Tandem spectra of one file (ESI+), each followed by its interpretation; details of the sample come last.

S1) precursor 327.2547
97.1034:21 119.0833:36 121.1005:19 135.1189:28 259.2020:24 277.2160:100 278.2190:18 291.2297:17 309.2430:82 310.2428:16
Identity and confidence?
No annotation. Retention 8.4 min.

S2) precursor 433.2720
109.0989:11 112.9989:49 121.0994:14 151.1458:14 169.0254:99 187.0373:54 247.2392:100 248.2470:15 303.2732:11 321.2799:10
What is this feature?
No annotation. Retention 8.5 min.

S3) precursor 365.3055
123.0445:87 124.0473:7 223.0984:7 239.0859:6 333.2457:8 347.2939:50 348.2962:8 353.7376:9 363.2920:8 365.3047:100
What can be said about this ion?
C23H41O3+; most likely C23H40O3 as [M+H]+. No structure assigned. Retention 8.5 min.
Fragment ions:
- 365.3047 precursor
- 347.2939 C23H39O2+ (H2O lost)
- 123.0445 C7H7O2+

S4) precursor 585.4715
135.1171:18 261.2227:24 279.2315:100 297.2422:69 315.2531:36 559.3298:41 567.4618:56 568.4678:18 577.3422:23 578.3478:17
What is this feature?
Tentative composition C34H65O7+. Retention 8.5 min.
Fragment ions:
- 567.4618 C34H63O6+ (H2O lost)
- 315.2531 C18H35O4+
- 297.2422 C18H33O3+
- 279.2315 C18H31O2+
- 135.1171 C10H15+

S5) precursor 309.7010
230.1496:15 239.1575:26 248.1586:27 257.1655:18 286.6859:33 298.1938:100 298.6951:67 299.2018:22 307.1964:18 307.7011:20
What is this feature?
No confident match or formula. Retention 8.5 min.

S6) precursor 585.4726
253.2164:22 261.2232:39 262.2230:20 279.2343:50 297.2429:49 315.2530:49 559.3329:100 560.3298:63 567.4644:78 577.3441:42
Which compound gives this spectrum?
Tentative composition C34H65O7+. A better scan would help confirm this. Retention 8.5 min.

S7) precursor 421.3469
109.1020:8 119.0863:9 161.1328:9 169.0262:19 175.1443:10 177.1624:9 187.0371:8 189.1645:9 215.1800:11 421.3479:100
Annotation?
Composition C30H45O+; not identified further. A better scan would help confirm this. Retention 8.5 min.

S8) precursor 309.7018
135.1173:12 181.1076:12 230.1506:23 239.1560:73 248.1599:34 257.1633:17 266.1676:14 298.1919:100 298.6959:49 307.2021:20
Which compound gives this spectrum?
No confident match or formula. Retention 8.5 min.

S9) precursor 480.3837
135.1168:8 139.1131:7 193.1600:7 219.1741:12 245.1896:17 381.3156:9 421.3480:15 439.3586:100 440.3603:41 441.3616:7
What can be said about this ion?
Low-mass fragments fit 135.1168 C10H15+. Retention 8.5 min.

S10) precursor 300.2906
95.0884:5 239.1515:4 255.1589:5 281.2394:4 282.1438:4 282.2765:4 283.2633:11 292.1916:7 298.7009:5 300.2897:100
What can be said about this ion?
Tentative composition C18H38NO2+. Retention 8.6 min.

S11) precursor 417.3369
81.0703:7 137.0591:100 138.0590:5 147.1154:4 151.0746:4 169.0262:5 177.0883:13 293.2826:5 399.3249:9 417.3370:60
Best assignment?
C27H45O3+; most likely C27H44O3 as [M+H]+. No structure assigned. Retention 8.6 min.
Fragment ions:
- 417.3370 precursor
- 399.3249 C27H43O2+ (H2O lost)
- 151.0746 C9H11O2+
- 137.0591 C8H9O2+
- 81.0703 C6H9+

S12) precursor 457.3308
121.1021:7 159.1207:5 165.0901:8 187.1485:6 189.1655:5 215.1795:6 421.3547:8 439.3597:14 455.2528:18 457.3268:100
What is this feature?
Mass differences fit HCl to 421.3547. Retention 8.6 min.

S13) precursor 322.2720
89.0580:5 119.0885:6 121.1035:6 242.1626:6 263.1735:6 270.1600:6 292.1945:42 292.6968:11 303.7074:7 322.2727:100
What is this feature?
Composition C18H37NNaO2+; not identified further. This ion alone may not settle the call. Retention 8.6 min.

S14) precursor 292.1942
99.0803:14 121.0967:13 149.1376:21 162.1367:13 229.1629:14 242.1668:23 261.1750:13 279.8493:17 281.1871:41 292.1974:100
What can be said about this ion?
Low-mass fragments fit 121.0967 C4H13N2O2+, 99.0803 C6H11O+. Retention 8.6 min.

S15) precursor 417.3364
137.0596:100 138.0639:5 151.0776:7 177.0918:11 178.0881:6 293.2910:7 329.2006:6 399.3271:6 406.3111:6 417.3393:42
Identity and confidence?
C27H45O3+; most likely C27H44O3 as [M+H]+. No structure assigned. Retention 8.6 min.
Fragment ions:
- 417.3393 precursor
- 399.3271 C27H43O2+ (H2O lost)
- 177.0918 C11H13O2+
- 137.0596 C8H9O2+

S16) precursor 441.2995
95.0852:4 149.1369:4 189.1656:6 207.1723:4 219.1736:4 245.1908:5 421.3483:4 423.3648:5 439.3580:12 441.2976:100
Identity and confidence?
Tentative composition C28H41O4+. Retention 8.6 min.

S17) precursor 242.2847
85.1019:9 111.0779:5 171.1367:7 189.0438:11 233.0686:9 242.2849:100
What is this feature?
Tentative composition C16H36N+. Retention 8.6 min.

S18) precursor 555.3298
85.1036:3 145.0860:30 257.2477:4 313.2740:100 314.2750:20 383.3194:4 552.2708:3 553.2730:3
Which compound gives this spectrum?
C26H52O10P+; most likely C26H51O10P as [M+H]+. No structure assigned. Retention 8.7 min.
Fragment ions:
- 313.2740 C19H37O3+
- 145.0860 C7H13O3+

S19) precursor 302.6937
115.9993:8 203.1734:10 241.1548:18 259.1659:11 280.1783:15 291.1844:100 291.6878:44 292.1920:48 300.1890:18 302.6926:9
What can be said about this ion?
Not annotated. Retention 8.7 min.

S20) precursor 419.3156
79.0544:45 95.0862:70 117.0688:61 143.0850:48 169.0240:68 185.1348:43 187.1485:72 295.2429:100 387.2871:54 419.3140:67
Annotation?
Tentative composition C26H43O4+. Retention 8.7 min.

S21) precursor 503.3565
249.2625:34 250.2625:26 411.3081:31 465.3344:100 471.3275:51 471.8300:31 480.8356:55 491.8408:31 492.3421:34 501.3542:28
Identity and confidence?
No confident match or formula. Retention 8.7 min.

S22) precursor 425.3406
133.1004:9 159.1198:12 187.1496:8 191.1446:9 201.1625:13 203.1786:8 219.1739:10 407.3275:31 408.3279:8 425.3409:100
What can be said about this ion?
Composition C29H45O2+; not identified further. A better scan would help confirm this. Retention 8.7 min.

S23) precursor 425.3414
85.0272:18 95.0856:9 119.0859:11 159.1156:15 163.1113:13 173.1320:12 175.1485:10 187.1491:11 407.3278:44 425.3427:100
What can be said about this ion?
Tentative composition C29H45O2+. Retention 8.7 min.

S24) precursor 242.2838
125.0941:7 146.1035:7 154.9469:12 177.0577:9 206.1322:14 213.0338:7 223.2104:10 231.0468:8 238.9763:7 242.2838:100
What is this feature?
Tentative composition C16H36N+. Retention 8.7 min.

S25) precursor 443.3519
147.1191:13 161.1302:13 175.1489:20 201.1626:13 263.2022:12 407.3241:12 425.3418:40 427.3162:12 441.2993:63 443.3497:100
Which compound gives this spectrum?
Composition C29H47O3+; not identified further. Retention 8.7 min.

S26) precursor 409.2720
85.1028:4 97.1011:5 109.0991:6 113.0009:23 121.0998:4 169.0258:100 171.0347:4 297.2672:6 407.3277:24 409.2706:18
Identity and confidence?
C20H42O6P+; most likely C20H41O6P as [M+H]+. No structure assigned. A better scan would help confirm this. Retention 8.7 min.
Fragment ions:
- 409.2706 precursor
- 169.0258 C4H10O5P+
- 97.1011 C7H13+
Structure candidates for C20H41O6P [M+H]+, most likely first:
- CCCCCCCCCCCCCCCC1OCC(COP(=O)(O)OC)O1 (in silico) (14%)
- something else (86%)

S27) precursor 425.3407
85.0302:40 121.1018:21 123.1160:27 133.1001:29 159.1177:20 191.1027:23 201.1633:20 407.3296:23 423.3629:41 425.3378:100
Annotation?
Mass differences fit H2O to 407.3296. Low-mass fragments fit 121.1018 C9H13+. Retention 8.7 min.

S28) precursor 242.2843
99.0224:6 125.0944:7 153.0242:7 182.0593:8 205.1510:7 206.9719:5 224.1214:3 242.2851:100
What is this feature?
Tentative composition C16H36N+. Retention 8.7 min.

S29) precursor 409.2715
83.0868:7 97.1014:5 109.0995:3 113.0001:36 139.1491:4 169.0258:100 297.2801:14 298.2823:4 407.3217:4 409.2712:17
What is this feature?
Tentative composition C20H42O6P+. Retention 8.8 min.
Fragment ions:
- 409.2712 precursor
- 297.2801 C19H37O2+
- 169.0258 C4H10O5P+
- 113.0001 CH6O4P+
- 97.1014 C7H13+
Structure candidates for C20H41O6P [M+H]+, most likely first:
- CCCCCCCCCCCCCCCC1OCC(COP(=O)(O)OC)O1 (in silico) (16%)
- something else (84%)

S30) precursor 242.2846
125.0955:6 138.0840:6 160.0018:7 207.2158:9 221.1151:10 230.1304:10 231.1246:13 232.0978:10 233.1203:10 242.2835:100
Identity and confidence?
Tentative composition C16H36N+. Retention 8.8 min.

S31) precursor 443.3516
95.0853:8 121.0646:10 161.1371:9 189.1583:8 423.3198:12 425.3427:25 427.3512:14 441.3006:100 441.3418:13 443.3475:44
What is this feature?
Composition C29H47O3+; not identified further. Much of the strong signal is not assigned to this ion. Retention 8.8 min.

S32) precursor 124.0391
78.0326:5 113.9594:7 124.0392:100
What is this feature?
Tentative composition C6H6NO2+. A better scan would help confirm this. Retention 8.8 min.

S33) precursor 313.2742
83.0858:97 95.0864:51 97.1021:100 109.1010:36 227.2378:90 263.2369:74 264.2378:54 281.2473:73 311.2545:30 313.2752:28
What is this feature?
Composition C19H37O3+; not identified further. A better scan would help confirm this. Retention 8.8 min.

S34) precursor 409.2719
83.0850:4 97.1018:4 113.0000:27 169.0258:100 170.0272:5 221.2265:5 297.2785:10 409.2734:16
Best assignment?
Tentative composition C20H42O6P+. Retention 8.8 min.
Fragment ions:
- 409.2734 precursor
- 297.2785 C19H37O2+
- 221.2265 C16H29+
- 169.0258 C4H10O5P+
- 113.0000 CH6O4P+
- 83.0850 C6H11+
Structure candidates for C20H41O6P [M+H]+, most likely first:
- CCCCCCCCCCCCCCCC1OCC(COP(=O)(O)OC)O1 (in silico) (16%)
- something else (84%)

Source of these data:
Species: Mus musculus
Acquired on: maXis
Material: cecum
Treatment: poly I:C, no Streptococcus
Data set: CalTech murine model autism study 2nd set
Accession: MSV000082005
